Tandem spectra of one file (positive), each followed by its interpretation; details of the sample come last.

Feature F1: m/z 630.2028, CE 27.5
[69.034,0.025],[70.065,0.021],[72.081,0.017],[79.054,0.026],[85.028,0.018],[97.028,1.000] C5H5O2+,[107.049,0.039],[119.049,0.010],[145.028,0.023],[146.060,0.010],[147.044,0.061] C9H7O2+,[151.039,0.027],[161.060,0.027],[162.054,0.047] C9H8NO2+,[165.055,0.030],[171.065,0.022],[177.054,0.042] C10H9O3+,[181.049,0.267] C9H9O4+,[193.050,0.019],[211.060,0.245] C10H11O5+,[221.082,0.022],[249.076,0.047] C13H13O5+,[277.070,0.083] C14H13O6+,[295.081,0.043] C14H15O7+,[313.092,0.020]
Best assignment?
Tentatively COc1cc(C(=O)OCC2(O)COC(OC3C(Oc4ccc(C(=O)O)cc4)OC(CO)C(O)C3O)C2O)cc(OC)c1O or a related isomer (C27H32O16, [M+NH4]+). Class: Tannins.
Ranked candidates for C27H32O16 [M+NH4]+: 0.40 COc1cc(C(=O)OCC2(O)COC(OC3C(Oc4ccc(C(=O)O)cc4)OC(CO)C(O)C3O)C2O)cc(OC)c1O | 0.60 none of these

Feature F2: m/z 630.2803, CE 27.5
[72.081,0.332] C4H10N+,[84.081,0.037],[91.054,0.122] C7H7+,[107.049,0.033],[112.112,0.049] C7H14N+,[113.071,0.046] C5H9N2O+,[119.049,0.273] C8H7O+,[147.044,1.000] C9H7O2+,[155.118,0.187] C8H15N2O+,[172.144,0.052] C8H18N3O+,[204.102,0.206] C12H14NO2+,[207.081,0.039],[233.059,0.047] C16H9O2+,[235.075,0.053] C16H11O2+,[261.055,0.049] C17H9O3+,[274.108,0.034],[277.085,0.035],[278.057,0.054],[289.048,0.042],[292.201,0.057] C16H26N3O2+,[293.080,0.135] C18H13O4+,[295.095,0.039],[318.181,0.050] C17H24N3O3+,[321.075,0.125] C19H13O5+,[396.144,0.068] C22H22NO6+,[484.243,0.114] C26H34N3O6+,[508.241,0.054],[630.280,0.255] C35H40N3O8+ (precursor)
What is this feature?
Likely formula C35H39N3O8 ([M+H]+, ion C35H40N3O8+).
Ranked candidates for C35H39N3O8 [M+H]+: 0.14 COc1cc(C=CC(=O)NCCCCN(CCCNC(=O)C=Cc2ccc(O)cc2)C(=O)C=Cc2ccc(O)c(O)c2)ccc1O | 0.11 COc1cc(C=CC(=O)N(CCCCN(CCCN)C(=O)C=Cc2ccc(O)cc2)C(=O)C=Cc2ccc(O)c(O)c2)ccc1O | 0.75 none of these

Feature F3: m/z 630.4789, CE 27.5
[55.054,0.034],[56.011,0.016],[57.070,0.545] C4H9+,[71.086,0.275] C5H11+,[73.065,0.055] C4H9O+,[81.070,0.024],[81.918,0.020],[85.101,0.183] C6H13+,[87.044,0.093] C4H7O2+,[89.060,1.000] C4H9O2+,[99.116,0.037],[107.070,0.088] C4H11O3+,[133.086,0.341] C6H13O3+,[155.179,0.026],[177.112,0.168] C8H17O4+,[234.963,0.025],[239.148,0.024],[243.230,0.040] C15H31O2+,[247.886,0.021],[283.174,0.027],[287.257,0.035],[358.179,0.023],[613.448,0.103]
What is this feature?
Tentatively CCCCCCCCCCCOCCOCCOCCOCCOCCOCCOCCOCCOCCOCCO or a related isomer (C31H64O11, [M+NH4]+). Class: Organooxygen compounds.
Ranked candidates for C31H64O11 [M+NH4]+: 0.59 CCCCCCCCCCCOCCOCCOCCOCCOCCOCCOCCOCCOCCOCCO | 0.41 none of these

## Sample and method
Organism listed for the study: Zea mays
Acquired on: Q Exactive
Project: Reference metabolome of Zea mays, several tissues, redundant spectra removed
